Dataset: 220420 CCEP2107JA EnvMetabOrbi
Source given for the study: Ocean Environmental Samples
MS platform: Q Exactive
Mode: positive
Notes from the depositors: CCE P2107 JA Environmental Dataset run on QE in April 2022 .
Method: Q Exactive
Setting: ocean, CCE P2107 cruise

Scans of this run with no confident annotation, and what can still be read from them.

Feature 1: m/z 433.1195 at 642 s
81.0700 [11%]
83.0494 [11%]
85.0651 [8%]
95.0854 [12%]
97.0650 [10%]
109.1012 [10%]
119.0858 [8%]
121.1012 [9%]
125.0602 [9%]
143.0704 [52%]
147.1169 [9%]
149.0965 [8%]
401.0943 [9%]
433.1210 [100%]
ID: Losses from the precursor: CH4O to 401.0943. Fragments with one fitting formula: 149.0965 C10H13O+, 147.1169 C11H15+, 143.0704 C7H11O3+, 125.0602 C7H9O2+, 121.1012 C9H13+, 119.0858 C9H11+, 109.1012 C8H13+, 97.0650 C6H9O+, 95.0854 C7H11+, 85.0651 C5H9O+, 83.0494 C5H7O+, 81.0700 C6H9+.

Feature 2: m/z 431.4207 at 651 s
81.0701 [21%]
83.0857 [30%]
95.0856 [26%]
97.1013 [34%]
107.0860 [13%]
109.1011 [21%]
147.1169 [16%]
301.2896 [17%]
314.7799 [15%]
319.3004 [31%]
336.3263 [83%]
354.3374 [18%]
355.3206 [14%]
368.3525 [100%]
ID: Tentative composition C25H55N2O3+. (p = 0.70).
Peak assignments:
368.3525: C23H46NO2+ (loss of C2H9NO)
354.3374: C22H44NO2+ (loss of C3H11NO)
336.3263: C22H42NO+ (loss of C3H13NO2)
147.1169: C11H15+
109.1011: C8H13+
107.0860: C8H11+
97.1013: C7H13+
95.0856: C7H11+
83.0857: C6H11+
81.0701: C6H9+

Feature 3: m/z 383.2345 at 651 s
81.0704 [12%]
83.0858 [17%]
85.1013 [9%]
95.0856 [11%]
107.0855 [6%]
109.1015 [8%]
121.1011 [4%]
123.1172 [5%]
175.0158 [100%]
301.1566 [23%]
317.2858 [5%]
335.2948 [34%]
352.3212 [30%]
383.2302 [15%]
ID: Fragments with one fitting formula: 109.1015 C8H13+, 107.0855 C8H11+, 95.0856 C7H11+, 85.1013 C6H13+, 83.0858 C6H11+, 81.0704 C6H9+.

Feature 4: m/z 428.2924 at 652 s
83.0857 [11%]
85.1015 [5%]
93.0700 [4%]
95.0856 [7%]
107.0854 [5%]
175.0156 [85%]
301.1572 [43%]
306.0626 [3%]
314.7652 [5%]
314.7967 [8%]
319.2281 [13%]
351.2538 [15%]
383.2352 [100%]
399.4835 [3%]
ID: Losses from the precursor: C2H7N to 383.2352. Fragments with one fitting formula: 95.0856 C7H11+, 85.1015 C6H13+, 83.0857 C6H11+. Formula candidates: C23H43NO4P+ (score 0.41, explains 80%).

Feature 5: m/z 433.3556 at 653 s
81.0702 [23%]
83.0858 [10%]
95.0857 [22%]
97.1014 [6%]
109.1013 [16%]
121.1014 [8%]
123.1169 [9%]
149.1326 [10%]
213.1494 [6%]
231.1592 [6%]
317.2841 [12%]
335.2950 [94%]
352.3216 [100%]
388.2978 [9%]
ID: Fragments with one fitting formula: 149.1326 C11H17+, 123.1169 C9H15+, 121.1014 C9H13+, 109.1013 C8H13+, 97.1014 C7H13+, 95.0857 C7H11+, 83.0858 C6H11+, 81.0702 C6H9+.

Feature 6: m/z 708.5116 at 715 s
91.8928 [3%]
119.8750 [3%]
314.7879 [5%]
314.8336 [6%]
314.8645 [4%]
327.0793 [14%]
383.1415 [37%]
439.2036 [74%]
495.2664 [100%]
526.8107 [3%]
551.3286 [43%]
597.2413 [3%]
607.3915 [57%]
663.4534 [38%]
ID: Losses from the precursor: C2H7N to 663.4534. Formula candidates: C44H71NO4P+ (score 0.24, explains 73%).

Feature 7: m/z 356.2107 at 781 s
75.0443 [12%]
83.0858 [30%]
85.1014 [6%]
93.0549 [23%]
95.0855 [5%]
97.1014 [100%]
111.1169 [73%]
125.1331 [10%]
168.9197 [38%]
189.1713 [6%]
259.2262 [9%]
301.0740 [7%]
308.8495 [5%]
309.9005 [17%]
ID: Fragments with one fitting formula: 125.1331 C9H17+, 111.1169 C8H15+, 97.1014 C7H13+, 93.0549 C3H9O3+, 85.1014 C6H13+, 83.0858 C6H11+, 75.0443 C3H7O2+.
